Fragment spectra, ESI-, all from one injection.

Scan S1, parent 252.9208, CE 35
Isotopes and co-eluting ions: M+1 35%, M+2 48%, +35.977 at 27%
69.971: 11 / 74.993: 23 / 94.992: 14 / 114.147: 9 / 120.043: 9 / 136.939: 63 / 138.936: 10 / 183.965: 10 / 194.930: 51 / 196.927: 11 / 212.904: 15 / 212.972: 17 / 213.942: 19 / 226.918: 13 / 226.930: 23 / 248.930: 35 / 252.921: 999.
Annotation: Reads as inorganic or metal-containing ion. (p = 0.80). Observed at 1011 s.

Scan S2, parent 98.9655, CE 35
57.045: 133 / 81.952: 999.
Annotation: Reads as inorganic or metal-containing ion. (p = 0.80) The spectrum may be mixed. Observed at 1013 s.

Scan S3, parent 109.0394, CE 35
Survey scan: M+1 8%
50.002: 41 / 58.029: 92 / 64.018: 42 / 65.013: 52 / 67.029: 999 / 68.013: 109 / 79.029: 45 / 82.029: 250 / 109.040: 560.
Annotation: Losses from the precursor: HCN to 82.029, C2H2O to 67.029. No formula scored well. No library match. Observed at 1014 s.

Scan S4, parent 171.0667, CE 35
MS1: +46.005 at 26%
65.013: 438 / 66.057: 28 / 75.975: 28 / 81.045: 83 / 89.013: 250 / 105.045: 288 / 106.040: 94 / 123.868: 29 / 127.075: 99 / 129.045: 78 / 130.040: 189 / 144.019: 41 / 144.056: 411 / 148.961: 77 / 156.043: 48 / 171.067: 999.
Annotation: Ion formula probably C9H7N4-. This spectrum alone may not be enough to confirm it. Observed at 1016 s.

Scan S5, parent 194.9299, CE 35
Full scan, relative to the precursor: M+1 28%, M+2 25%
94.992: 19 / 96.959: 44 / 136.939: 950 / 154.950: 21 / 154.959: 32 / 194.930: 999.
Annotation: Reads as inorganic or metal-containing ion. (p = 0.80). Observed at 1017 s.

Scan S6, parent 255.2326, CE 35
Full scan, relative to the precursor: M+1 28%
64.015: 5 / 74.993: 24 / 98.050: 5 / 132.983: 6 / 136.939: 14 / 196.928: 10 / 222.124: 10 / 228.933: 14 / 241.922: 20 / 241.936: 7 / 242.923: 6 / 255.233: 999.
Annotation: Ion formula probably C16H31O2-. Observed at 1017 s.

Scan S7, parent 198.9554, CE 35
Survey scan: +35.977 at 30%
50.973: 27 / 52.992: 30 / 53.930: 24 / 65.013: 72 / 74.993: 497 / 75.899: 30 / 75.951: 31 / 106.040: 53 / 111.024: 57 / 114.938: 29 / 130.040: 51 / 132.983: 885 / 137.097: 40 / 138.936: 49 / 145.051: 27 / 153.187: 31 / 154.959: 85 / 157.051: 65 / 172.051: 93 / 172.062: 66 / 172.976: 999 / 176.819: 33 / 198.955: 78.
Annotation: Reads as inorganic or metal-containing ion. (p = 0.80). Observed at 1018 s.

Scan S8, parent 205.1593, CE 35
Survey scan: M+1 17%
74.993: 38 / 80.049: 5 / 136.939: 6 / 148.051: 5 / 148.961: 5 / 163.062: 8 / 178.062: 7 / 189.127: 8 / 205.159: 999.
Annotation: Ion formula probably C14H21O-. This scan alone may not settle the call. Observed at 1018 s.

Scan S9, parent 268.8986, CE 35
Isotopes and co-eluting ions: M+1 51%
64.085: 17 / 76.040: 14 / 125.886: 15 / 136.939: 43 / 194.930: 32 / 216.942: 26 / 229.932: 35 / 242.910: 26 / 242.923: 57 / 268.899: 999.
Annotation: Reads as inorganic or metal-containing ion. (p = 0.65). Observed at 1019 s.

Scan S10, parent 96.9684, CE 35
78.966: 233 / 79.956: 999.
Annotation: Reads as inorganic or metal-containing ion. This scan alone may not settle the call. (p = 0.78) The spectrum may be mixed. Observed at 1019 s.

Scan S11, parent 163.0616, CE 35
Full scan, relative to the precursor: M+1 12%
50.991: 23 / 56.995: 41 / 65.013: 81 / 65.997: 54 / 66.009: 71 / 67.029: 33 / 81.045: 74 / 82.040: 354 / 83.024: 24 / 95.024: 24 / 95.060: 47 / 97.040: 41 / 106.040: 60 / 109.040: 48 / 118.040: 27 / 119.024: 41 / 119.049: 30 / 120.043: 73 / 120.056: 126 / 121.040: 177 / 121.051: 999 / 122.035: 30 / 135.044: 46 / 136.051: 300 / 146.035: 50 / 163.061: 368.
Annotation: Losses from the precursor: HCN to 136.051, C2H2O to 121.051, HNCO to 120.056. Small ions: 121.051 C4H9O4-. No formula scored well. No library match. Observed at 1019 s.

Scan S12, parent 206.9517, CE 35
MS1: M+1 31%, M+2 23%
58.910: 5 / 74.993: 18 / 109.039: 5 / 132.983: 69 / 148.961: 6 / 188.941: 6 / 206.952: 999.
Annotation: Reads as inorganic or metal-containing ion. This scan alone may not settle the call. (p = 0.78). Observed at 1020 s.

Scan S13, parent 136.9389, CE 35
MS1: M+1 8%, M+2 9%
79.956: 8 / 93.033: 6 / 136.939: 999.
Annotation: Reads as inorganic or metal-containing ion. This scan alone may not settle the call. (p = 0.78). Observed at 1020 s.

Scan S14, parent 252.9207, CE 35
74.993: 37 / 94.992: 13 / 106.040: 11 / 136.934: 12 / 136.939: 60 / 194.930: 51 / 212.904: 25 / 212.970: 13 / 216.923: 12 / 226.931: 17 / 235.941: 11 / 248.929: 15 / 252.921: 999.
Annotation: Reads as inorganic or metal-containing ion. (p = 0.80). Observed at 1025 s.

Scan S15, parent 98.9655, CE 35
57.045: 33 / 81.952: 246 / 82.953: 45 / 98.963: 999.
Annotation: Reads as inorganic or metal-containing ion. (p = 0.80) The spectrum may be mixed. Observed at 1026 s.

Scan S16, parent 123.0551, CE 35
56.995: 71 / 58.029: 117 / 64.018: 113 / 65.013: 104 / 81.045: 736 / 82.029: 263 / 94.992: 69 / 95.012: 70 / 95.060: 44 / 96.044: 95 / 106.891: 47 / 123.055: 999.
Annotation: Losses from the precursor: HCN to 96.044, C2H2O to 81.045. No formula scored well. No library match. Observed at 1027 s.

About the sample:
MS platform: Q Exactive
Preparation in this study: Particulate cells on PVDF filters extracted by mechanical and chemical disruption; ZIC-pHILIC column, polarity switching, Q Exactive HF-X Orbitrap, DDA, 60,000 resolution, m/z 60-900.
Material: marine particulate matter on filter
Latitude and longitude as deposited: 48.15 N, 123.01 W
Treatment: 13C7,15N-labelled homarine
Method: HILIC negative mode DDA
Time: 6 hours
Dose: 90 nM
Setting: Puget Sound seawater, 8 m depth, summer
Data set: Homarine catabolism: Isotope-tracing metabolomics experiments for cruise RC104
